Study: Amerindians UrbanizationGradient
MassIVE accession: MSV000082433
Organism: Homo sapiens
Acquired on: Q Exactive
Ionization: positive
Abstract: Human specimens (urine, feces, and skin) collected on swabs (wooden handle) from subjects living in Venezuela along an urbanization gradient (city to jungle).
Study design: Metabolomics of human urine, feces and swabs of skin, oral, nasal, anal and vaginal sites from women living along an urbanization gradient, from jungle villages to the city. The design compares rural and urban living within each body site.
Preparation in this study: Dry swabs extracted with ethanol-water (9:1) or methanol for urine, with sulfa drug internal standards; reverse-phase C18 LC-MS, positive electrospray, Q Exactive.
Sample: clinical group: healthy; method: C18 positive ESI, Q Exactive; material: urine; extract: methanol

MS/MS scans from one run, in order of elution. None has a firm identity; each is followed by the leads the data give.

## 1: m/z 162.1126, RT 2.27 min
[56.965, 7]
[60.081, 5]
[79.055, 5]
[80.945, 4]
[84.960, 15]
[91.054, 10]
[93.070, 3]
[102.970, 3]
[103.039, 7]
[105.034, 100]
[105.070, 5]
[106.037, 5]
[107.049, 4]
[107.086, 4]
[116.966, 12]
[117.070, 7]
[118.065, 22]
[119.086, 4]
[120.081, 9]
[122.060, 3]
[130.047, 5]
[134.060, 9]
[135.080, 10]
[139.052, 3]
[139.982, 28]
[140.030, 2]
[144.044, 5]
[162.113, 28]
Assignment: Composition C7H16NO3+; not identified further. Much of the strong signal is not assigned to this ion.

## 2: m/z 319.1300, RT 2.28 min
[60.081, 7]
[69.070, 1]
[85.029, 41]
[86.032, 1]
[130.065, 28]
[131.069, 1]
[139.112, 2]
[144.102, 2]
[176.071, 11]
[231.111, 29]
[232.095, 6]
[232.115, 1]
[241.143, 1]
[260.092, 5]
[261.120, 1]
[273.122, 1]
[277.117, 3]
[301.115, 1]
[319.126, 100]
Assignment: Candidate ion formulas, none certain: C16H19N2O5+ 0.70. If right, neutral C16H18N2O5, [M+H]+. If C16H19N2O5+: peaks explained: 260.092 C14H14NO4+, 176.071 C10H10NO2+, 144.102 C7H14NO2+, 139.112 C9H15O+, 130.065 C9H8N+, 85.029 C4H5O2+, 60.081 C3H10N+.

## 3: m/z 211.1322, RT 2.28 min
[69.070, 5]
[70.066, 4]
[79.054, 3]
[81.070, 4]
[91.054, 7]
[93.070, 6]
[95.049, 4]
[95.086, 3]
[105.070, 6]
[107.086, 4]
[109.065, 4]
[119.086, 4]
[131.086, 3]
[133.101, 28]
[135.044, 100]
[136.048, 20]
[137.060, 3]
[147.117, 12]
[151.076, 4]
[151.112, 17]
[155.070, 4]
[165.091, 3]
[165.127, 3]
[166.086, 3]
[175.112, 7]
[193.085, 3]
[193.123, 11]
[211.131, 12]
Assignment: Ion C12H19O3+, likely [M+H]+ of C12H18O3; structure open. Much of the strong signal is not assigned to this ion.

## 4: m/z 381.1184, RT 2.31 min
[85.029, 2]
[97.101, 9] C7H13+
[125.096, 4] C8H13O+
[143.107, 14] C8H15O2+
[163.076, 3]
[171.102, 9] C9H15O3+
[189.112, 18]
[205.086, 100] C12H13O3+
[206.091, 5]
[381.118, 6] precursor
Assignment: Ion formula probably C18H21O9+. Confidence 0.76.

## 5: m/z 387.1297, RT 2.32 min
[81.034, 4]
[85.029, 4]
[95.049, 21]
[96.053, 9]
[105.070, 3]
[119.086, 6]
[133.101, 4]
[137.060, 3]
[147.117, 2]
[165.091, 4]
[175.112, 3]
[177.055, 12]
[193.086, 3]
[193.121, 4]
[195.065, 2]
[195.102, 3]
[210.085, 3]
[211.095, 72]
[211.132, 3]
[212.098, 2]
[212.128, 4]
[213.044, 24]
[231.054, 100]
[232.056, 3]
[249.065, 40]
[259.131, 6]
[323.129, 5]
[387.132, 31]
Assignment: By mass alone: 119.086 C9H11+, 95.049 C6H7O+.

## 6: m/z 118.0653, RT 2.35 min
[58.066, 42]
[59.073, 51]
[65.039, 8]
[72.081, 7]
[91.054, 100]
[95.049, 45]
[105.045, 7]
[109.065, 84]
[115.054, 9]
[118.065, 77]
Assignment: Composition C8H8N+; not identified further.

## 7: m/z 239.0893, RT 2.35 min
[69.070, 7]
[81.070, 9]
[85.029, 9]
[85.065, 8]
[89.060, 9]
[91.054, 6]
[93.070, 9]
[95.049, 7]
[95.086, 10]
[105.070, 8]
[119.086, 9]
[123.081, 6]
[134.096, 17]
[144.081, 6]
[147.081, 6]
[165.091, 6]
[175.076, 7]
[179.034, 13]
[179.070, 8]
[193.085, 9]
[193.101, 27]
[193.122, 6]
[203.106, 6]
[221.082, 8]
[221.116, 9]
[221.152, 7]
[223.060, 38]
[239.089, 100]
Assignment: Composition C10H16NaO5+; not identified further. This ion alone may not settle the call.

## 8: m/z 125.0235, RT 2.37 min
[51.024, 4] C4H3+ loss of C2H2O3
[53.039, 2]
[55.018, 5] C3H3O+ loss of C3H2O2
[55.055, 10]
[56.965, 9]
[60.958, 9]
[69.034, 27] C4H5O+ loss of C2O2
[69.070, 4]
[72.009, 3]
[79.018, 100] C5H3O+ loss of CH2O2
[79.055, 11]
[80.021, 3]
[81.015, 24]
[81.070, 7]
[83.049, 6]
[84.960, 94]
[90.020, 17]
[95.013, 5] C5H3O2+ loss of CH2O
[97.029, 62] C5H5O2+ loss of CO
[97.065, 5]
[97.101, 3]
[102.970, 24]
[107.086, 3]
[120.981, 13]
[125.024, 73] precursor
Assignment: Ion C6H5O3+, likely [M+H]+ of C6H4O3; structure open. Confidence 0.73.
Ranked candidates for C6H4O3 [M+H]+: 2,5-Furandicarboxaldehyde, O=Cc1ccc(C=O)o1 (0.03) | 6-oxopyran-3-carbaldehyde, O=Cc1ccc(=O)oc1 (0.03) | 2-(5-oxofuran-2-ylidene)acetaldehyde, O=CC=C1C=CC(=O)O1 (0.03) | 7,8-dioxabicyclo[4.2.0]octa-1,3,5-trien-2-ol, Oc1cccc2ooc12 (0.03) | other (0.88)

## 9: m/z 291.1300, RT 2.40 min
[79.055, 2] C6H7+
[81.070, 2] C6H9+
[85.029, 4] C4H5O2+
[91.054, 2] C7H7+
[93.070, 1] C7H9+
[95.086, 2] C7H11+
[97.065, 2] C6H9O+
[105.070, 2] C8H9+
[107.086, 2] C8H11+
[120.081, 1] C8H10N+
[121.101, 2] C9H13+
[122.027, 2]
[123.053, 3] C4H8N2NaO+
[123.080, 1] C8H11O+
[125.035, 1] C5H5N2O2+
[131.086, 2] C10H11+
[135.081, 2] C9H11O+
[149.097, 2] C10H13O+
[151.048, 10] C5H8N2NaO2+
[152.032, 13] C5H7NNaO3+
[169.059, 13] C5H10N2NaO3+
[191.107, 2] C12H15O2+
[218.126, 2]
[219.140, 2]
[246.111, 2] C12H17NNaO3+ loss of CH3NO
[273.118, 2]
[274.105, 12] C13H17NNaO4+ loss of NH3
[291.132, 100] precursor
Assignment: Ion C13H20N2NaO4+, likely [M+Na]+ of C13H20N2O4; structure open. Confidence 0.82.

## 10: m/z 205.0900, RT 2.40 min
[55.018, 3]
[55.055, 3]
[67.055, 9] C5H7+
[79.055, 6] C6H7+
[81.034, 3]
[81.070, 98] C6H9+
[85.029, 3]
[91.054, 3]
[93.070, 4] C7H9+
[95.086, 100] C7H11+
[99.044, 2]
[99.081, 15] C6H11O+
[105.070, 7] C8H9+
[109.101, 4] C8H13+ loss of CH4O3S
[123.081, 65] C8H11O+ loss of CH6O2S
[131.049, 5]
[131.085, 3]
[133.101, 3]
[141.091, 11] C8H13O2+ loss of CH4OS
[141.127, 7] C9H17O+ loss of O2S
[145.101, 3]
[146.060, 2]
[161.072, 7]
[164.060, 3]
[173.065, 2]
[187.078, 3]
[188.071, 3]
[205.089, 9] precursor
Assignment: Ion formula probably C9H17O3S+. Confidence 0.78.
Ranked candidates for C9H16O3S [M+H]+: C[S+]([O-])CCCCC1CCC(=O)O1 (in silico) (0.10) | other (0.90)

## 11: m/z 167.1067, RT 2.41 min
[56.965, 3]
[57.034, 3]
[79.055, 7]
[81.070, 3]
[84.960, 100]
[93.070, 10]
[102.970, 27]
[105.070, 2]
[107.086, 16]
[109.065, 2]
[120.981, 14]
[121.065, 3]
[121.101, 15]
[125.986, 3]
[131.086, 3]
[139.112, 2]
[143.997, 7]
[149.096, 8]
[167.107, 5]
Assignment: Ion C10H15O2+, likely [M+H]+ of C10H14O2; structure open. Much of the strong signal is not assigned to this ion.

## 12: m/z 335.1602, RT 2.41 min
[60.081, 12] C3H10N+
[81.070, 2]
[85.029, 100] C4H5O2+
[86.032, 2]
[125.023, 58] C6H5O3+
[125.096, 3]
[130.050, 2]
[144.102, 8] C7H14NO2+
[174.055, 3]
[176.107, 3]
[192.066, 33] C10H10NO3+
[209.045, 55] C10H9O5+
[210.048, 3]
[227.055, 10]
[276.087, 25] C14H14NO5+ loss of C3H9N
[277.090, 2]
[335.160, 76] precursor
Assignment: Ion C17H23N2O5+, likely [M+H]+ of C17H22N2O5; structure open. Confidence 0.75.

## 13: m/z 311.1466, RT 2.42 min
[67.055, 2]
[72.081, 2]
[81.034, 54] C5H5O+
[81.070, 3] C6H9+
[85.029, 10] C4H5O2+
[93.070, 2]
[105.070, 2]
[109.101, 2]
[122.027, 3]
[125.023, 2]
[130.050, 2]
[131.086, 2]
[133.101, 2]
[134.060, 5]
[147.117, 2]
[148.039, 2]
[152.107, 6]
[164.038, 2]
[175.087, 2]
[217.123, 2]
[229.123, 1]
[247.094, 2]
[247.133, 2]
[248.101, 2]
[275.128, 2]
[280.166, 2]
[293.139, 2]
[311.146, 100] precursor
Assignment: Ion C14H24NaO6+, likely [M+Na]+ of C14H24O6; structure open. Confidence 0.78.

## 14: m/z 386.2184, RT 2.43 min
[60.081, 14] C3H10N+
[81.034, 13] C5H5O+
[83.049, 8] C5H7O+
[85.029, 34] C4H5O2+
[91.054, 8] C7H7+
[95.086, 5] C7H11+
[105.070, 5] C8H9+
[119.086, 33] C9H11+
[121.065, 6] C8H9O+
[127.039, 8] C6H7O3+
[133.101, 10] C10H13+
[137.096, 17] C9H13O+
[144.102, 6] C7H14NO2+
[145.050, 7] C6H9O4+
[147.081, 32] C10H11O+
[161.096, 8] C11H13O+
[165.091, 18] C10H13O2+
[175.148, 5] C13H19+
[189.091, 10] C12H13O2+
[192.065, 7] C10H10NO3+
[207.104, 4] C15H13N+•
[209.082, 19] C11H13O4+
[209.113, 11]
[210.078, 7]
[211.132, 10]
[291.122, 6] C16H19O5+ loss of C3H13NO2
[309.134, 7] C16H21O6+ loss of C3H11NO
[386.218, 100] precursor
Assignment: Ion C19H32NO7+, likely [M+H]+ of C19H31NO7; structure open. Confidence 0.88.

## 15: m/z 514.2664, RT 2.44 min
[81.070, 4] C6H9+
[85.029, 4] C4H5O2+
[93.070, 4] C7H9+
[95.086, 5] C7H11+
[105.070, 4] C8H9+
[107.086, 11] C8H11+
[109.102, 4] C8H13+
[131.085, 6] C10H11+
[133.101, 4] C10H13+
[141.018, 11] C6H5O4+
[145.101, 6] C11H13+
[157.101, 6] C12H13+
[159.117, 5] C12H15+
[162.113, 5] C7H16NO3+
[169.101, 4] C13H13+
[177.091, 4]
[183.117, 7] C14H15+
[191.107, 4] C12H15O2+
[197.132, 5] C15H17+
[211.149, 7] C16H19+
[229.122, 9] C15H17O2+
[239.180, 44] C18H23+
[257.190, 11] C18H25O+
[267.174, 12] C19H23O+
[285.185, 100] C19H25O2+
[286.189, 7]
[303.195, 19] C19H27O3+
[338.137, 7]
Assignment: Ion C25H40NO10+, likely [M+NH4]+ of C25H36O10; structure open. Confidence 0.79.

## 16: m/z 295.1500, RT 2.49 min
[81.034, 3] C5H5O+
[81.070, 5] C6H9+
[85.029, 16] C4H5O2+
[93.070, 3] C7H9+
[95.085, 2] C7H11+
[99.044, 2] C5H7O2+
[102.091, 2]
[105.070, 2] C8H9+
[107.049, 2] C7H7O+
[121.065, 5] C8H9O+
[121.101, 3] C9H13+
[123.117, 2] C9H15+
[125.023, 2] C6H5O3+
[135.044, 6] C8H7O2+
[135.117, 2] C10H15+
[143.094, 2]
[149.060, 2] C9H9O2+
[152.107, 3]
[153.055, 4] C8H9O3+
[189.104, 2]
[198.109, 2]
[202.107, 2]
[207.115, 5]
[237.076, 6]
[241.122, 2]
[259.134, 3]
[277.143, 7]
[295.151, 100] precursor
Assignment: Ion formula probably C14H24NaO5+. This ion alone may not settle the call. Confidence 0.76.

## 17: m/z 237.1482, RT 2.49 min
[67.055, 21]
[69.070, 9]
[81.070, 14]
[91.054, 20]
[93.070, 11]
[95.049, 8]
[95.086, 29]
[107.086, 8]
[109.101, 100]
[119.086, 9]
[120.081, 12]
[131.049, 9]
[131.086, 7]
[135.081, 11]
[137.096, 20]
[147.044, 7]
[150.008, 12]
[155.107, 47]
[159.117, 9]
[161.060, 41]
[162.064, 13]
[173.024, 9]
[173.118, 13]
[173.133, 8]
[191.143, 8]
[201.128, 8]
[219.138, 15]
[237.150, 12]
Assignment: Neutral losses: H2O to 219.138. Candidate ion formulas, none certain: C14H21O3+ 0.85. If C14H21O3+: assigned ions: 219.138 C14H19O2+, 201.128 C14H17O+, 191.143 C13H19O+, 173.133 C13H17+, 173.118 C9H17O3+, 159.117 C12H15+, 155.107 C9H15O2+, 137.096 C9H13O+, 135.081 C9H11O+, 131.086 C10H11+, 119.086 C9H11+, 109.101 C8H13+, 107.086 C8H11+, 95.086 C7H11+, 95.049 C6H7O+, 93.070 C7H9+, 91.054 C7H7+, 81.070 C6H9+, 69.070 C5H9+, 67.055 C5H7+. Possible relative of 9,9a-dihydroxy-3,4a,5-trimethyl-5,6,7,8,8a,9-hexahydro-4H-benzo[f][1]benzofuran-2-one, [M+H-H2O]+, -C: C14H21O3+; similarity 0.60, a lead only.

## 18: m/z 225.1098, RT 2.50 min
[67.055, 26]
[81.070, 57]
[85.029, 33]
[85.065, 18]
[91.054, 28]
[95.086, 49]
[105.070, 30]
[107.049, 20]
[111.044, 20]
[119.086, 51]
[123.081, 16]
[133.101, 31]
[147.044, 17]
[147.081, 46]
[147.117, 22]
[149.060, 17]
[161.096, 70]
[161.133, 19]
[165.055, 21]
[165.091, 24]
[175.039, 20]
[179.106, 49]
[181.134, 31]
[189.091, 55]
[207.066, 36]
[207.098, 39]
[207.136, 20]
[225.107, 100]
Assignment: Neutral losses: H2O to 207.098. By mass alone: 95.086 C7H11+, 85.065 C5H9O+, 85.029 C4H5O2+, 81.070 C6H9+, 67.055 C5H7+.

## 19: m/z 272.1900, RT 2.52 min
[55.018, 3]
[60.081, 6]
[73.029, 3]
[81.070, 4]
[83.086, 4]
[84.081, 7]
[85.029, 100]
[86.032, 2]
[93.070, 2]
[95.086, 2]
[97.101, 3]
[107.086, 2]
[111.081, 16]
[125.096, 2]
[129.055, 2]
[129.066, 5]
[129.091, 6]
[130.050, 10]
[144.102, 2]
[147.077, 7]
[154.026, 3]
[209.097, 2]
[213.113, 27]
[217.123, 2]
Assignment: By mass alone: 84.081 C5H10N+, 60.081 C3H10N+.
